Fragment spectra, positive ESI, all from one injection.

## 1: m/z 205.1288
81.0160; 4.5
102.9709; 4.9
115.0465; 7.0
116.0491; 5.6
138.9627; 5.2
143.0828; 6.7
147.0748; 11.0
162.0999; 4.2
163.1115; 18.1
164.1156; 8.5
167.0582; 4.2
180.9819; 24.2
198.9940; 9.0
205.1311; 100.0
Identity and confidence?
Fragments with one fitting formula: 147.0748 C5H11N2O3+. Observed at 2.5 min.

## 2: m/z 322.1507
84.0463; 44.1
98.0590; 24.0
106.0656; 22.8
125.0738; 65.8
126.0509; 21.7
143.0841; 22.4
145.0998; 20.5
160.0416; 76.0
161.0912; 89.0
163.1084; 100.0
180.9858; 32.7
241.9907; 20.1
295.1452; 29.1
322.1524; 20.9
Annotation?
Fragments with one fitting formula: 161.0912 C6H13N2O3+, 106.0656 C7H8N+. Observed at 2.5 min.

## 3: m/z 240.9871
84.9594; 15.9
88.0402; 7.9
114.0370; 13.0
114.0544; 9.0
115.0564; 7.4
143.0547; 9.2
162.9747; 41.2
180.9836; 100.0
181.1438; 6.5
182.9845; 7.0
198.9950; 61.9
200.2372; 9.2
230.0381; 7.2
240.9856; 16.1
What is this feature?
Reads as inorganic or metal-containing ion. Observed at 2.7 min.

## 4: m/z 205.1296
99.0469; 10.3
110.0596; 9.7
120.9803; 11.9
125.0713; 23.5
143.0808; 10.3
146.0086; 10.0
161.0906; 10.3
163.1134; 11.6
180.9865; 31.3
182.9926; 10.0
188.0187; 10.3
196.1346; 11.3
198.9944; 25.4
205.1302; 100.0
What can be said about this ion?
Ion formula probably C10H18N2NaO+. This ion alone may not settle the call. Some main peaks are unassigned, so the spectrum may be mixed. Observed at 2.5 min.

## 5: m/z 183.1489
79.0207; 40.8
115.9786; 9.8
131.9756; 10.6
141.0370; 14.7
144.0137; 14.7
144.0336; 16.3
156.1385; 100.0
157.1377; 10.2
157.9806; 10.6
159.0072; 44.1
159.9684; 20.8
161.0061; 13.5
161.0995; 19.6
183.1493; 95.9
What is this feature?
Ion formula C10H19N2O+; adduct and structure open. A better scan would help confirm this. Some main peaks are unassigned, so the spectrum may be mixed. Observed at 2.5 min.

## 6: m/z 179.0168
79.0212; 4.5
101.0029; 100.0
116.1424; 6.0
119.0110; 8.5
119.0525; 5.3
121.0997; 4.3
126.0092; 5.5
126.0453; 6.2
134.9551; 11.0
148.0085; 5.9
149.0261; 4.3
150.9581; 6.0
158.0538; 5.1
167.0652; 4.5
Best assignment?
Ion formula C4H12NaO2S2+; adduct and structure open. A better scan would help confirm this. Observed at 2.8 min.
Peaks: 101.0029 C2H6NaOS+; 79.0212 C2H7OS+

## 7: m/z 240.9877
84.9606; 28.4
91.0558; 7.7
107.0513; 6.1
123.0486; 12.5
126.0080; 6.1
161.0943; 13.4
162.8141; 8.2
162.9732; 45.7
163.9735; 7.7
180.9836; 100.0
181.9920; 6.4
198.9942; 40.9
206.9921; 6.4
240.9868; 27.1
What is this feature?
Reads as inorganic or metal-containing ion. Observed at 2.7 min.

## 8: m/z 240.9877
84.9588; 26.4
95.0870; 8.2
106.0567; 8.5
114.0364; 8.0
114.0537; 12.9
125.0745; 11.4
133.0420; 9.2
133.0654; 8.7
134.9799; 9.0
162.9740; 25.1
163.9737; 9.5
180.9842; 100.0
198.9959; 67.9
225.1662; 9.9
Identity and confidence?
Reads as inorganic or metal-containing ion. A better scan would help confirm this. Observed at 2.8 min.

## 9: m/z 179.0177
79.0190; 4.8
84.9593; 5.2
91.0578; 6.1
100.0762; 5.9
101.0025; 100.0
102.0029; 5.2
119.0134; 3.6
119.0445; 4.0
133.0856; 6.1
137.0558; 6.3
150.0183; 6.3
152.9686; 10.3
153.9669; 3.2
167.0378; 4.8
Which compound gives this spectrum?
Ion formula probably C4H12NaO2S2+. The call may need more than this one scan. Observed at 2.2 min.
Peaks: 101.0025 C2H6NaOS+; 91.0578 C4H11S+

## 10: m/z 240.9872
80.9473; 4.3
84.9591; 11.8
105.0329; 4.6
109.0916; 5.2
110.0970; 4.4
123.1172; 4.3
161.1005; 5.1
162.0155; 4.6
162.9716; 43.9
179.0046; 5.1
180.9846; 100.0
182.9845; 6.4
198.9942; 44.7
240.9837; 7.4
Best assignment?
Reads as inorganic or metal-containing ion. Observed at 2.8 min.

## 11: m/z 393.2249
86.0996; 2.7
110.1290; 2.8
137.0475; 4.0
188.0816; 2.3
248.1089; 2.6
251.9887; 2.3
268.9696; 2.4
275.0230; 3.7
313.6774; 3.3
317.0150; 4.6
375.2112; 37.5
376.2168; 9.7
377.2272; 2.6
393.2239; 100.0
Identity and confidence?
Likely formula C20H34O6 ([M+Na]+, ion C20H34NaO6+). Observed at 2.6 min.
Ranked candidates for C20H34O6 [M+Na]+: 6-keto-PGF1a, CCCCCC(O)C=CC1C(O)CC(O)C1CC(=O)CCCCC(=O)O (0.35); CCCCCC=CCC(O)C=CC(O)C1CC(O)C(CCCC(=O)O)O1 (0.04); none of these (0.61)
Peaks: 393.2239 C20H34NaO6+ precursor; 375.2112 C20H32NaO5+

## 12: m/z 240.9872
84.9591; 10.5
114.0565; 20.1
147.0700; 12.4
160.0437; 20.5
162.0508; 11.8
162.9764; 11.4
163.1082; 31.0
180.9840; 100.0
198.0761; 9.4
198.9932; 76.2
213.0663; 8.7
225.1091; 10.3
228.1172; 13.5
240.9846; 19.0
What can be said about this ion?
Unknown. Observed at 2.2 min.

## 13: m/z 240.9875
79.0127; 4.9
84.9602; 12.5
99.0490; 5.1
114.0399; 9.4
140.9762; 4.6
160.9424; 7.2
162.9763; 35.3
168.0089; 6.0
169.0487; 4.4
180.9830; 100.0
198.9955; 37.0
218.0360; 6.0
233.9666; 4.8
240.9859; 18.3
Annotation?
Reads as inorganic or metal-containing ion. Observed at 2.8 min.

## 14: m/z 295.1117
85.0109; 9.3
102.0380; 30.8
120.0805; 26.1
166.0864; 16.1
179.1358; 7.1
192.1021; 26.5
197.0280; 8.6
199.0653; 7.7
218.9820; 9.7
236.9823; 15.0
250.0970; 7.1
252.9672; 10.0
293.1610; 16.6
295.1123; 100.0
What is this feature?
Fragments with one fitting formula: 120.0805 C8H10N+. Possible markers: 120.0805 (phenylalanine immonium). Observed at 2.3 min.

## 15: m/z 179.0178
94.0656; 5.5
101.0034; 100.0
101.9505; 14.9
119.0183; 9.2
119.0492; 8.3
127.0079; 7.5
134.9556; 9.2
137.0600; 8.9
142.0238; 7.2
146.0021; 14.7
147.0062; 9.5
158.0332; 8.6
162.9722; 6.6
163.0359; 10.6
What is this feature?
Ion formula probably C4H12NaO2S2+. A better scan would help confirm this. Observed at 2.7 min.
Peaks: 101.0034 C2H6NaOS+

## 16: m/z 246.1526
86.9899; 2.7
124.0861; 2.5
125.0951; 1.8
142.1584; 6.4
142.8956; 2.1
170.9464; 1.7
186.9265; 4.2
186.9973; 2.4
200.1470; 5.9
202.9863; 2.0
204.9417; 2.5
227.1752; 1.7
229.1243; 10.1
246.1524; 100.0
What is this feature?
Ion formula probably C12H24NO2S+. A better scan would help confirm this. Observed at 2.8 min.

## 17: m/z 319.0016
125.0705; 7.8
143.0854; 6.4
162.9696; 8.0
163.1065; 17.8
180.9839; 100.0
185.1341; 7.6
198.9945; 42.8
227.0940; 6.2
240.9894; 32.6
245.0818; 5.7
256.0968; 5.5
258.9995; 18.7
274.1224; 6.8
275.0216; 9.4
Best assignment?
Unknown. Observed at 2.2 min.

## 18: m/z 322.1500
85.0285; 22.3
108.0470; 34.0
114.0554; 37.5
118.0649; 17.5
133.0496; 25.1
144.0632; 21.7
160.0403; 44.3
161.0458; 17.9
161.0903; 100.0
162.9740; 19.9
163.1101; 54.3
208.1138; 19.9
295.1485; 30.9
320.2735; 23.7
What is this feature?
Fragments with one fitting formula: 118.0649 C8H8N+, 114.0554 C5H8NO2+, 85.0285 C4H5O2+. Observed at 2.5 min.

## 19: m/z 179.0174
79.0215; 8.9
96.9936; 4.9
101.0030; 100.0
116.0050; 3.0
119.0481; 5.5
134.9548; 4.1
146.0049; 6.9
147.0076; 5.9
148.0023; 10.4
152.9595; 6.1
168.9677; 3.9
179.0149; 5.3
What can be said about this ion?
Ion formula probably C4H12NaO2S2+. A better scan would help confirm this. Observed at 2.7 min.
Peaks: 179.0149 C4H12NaO2S2+ precursor; 134.9548 CH4NaO2S2+; 101.0030 C2H6NaOS+; 79.0215 C2H7OS+

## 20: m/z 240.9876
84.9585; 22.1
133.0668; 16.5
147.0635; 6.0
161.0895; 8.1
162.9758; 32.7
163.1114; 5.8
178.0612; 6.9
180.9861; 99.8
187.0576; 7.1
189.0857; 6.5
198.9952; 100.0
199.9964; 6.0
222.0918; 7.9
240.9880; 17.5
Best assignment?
Reads as inorganic or metal-containing ion. Observed at 2.8 min.

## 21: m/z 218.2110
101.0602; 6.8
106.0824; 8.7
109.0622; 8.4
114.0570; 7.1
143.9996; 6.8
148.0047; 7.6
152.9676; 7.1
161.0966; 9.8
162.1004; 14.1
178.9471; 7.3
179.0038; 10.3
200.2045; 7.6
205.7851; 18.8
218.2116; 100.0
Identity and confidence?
Ion formula probably C12H28NO2+. Observed at 2.4 min.

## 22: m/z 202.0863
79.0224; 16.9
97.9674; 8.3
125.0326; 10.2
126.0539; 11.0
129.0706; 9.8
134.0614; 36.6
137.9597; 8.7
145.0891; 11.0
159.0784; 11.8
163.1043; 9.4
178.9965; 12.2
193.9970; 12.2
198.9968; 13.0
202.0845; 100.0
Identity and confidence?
Ion formula probably C12H12NO2+. A better scan would help confirm this. Observed at 2.3 min.

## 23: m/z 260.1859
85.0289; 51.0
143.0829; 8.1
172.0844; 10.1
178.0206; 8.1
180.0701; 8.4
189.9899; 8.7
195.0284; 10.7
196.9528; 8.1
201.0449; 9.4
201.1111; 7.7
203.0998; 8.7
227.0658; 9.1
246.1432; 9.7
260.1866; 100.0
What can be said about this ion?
Losses from the precursor: C3H9N to 201.1111. Fragments with one fitting formula: 85.0289 C4H5O2+. Observed at 2.2 min.

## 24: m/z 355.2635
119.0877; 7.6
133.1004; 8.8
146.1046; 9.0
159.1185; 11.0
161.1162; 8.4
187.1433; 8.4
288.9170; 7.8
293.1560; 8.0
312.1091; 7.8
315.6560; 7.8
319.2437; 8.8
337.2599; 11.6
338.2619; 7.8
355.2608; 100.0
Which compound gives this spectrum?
Ion formula probably C24H35O2+. May be an in-source fragment. Observed at 2.8 min.

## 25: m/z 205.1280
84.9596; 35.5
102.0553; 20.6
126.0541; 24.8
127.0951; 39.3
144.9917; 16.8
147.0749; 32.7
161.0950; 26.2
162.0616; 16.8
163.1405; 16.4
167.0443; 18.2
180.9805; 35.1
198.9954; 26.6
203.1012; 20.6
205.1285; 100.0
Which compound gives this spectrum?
Fragments with one fitting formula: 147.0749 C5H11N2O3+, 102.0553 C4H8NO2+. Observed at 2.6 min.

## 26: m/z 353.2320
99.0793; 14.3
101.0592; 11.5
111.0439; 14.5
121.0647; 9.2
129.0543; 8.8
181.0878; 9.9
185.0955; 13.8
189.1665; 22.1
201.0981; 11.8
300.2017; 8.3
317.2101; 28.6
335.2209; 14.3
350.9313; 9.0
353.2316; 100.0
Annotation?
Likely formula C20H32O5 ([M+H]+, ion C20H33O5+). Observed at 2.6 min.

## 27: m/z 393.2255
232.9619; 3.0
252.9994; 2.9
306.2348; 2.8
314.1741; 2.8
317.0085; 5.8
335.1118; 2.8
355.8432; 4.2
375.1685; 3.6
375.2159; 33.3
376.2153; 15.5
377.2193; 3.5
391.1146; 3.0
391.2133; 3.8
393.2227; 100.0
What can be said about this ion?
Ion formula probably C20H34NaO6+. A better scan would help confirm this. Observed at 2.6 min.

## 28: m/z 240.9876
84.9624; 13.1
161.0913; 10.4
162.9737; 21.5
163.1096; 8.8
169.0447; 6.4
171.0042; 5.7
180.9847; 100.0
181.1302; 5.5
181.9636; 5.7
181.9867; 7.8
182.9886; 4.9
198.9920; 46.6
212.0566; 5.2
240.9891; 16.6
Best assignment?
Reads as inorganic or metal-containing ion. Observed at 2.7 min.

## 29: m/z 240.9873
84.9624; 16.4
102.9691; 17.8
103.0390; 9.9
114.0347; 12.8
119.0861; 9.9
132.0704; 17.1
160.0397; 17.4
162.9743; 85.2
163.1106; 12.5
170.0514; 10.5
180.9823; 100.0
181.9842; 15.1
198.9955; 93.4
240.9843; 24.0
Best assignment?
Not annotated. Observed at 2.1 min.

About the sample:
Species: Mus musculus
Instrument: Bruker impact HD (Q-TOF)
Sample metadata: time: embryonic day 15.5
Project: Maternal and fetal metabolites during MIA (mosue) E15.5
